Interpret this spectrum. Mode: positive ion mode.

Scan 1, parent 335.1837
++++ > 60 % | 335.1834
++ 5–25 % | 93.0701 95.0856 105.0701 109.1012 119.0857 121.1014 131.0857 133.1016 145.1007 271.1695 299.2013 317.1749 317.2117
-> Best ion formula, uncertain: C17H28NaO5+. This spectrum alone may not be enough to confirm it. Estimated probability 0.58. Retention 8.8 min.
Annotated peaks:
  m/z 335.1834 C17H28NaO5+ (precursor)
  m/z 145.1007 C11H13+
  m/z 131.0857 C10H11+
  m/z 119.0857 C9H11+
  m/z 109.1012 C8H13+
  m/z 105.0701 C8H9+
  m/z 95.0856 C7H11+
  m/z 93.0701 C7H9+

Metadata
Source given for the study: Ocean Environmental Samples
Acquired on: Q Exactive
Method: Q Exactive
Data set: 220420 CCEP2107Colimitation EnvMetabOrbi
Tags: Ocean
Accession: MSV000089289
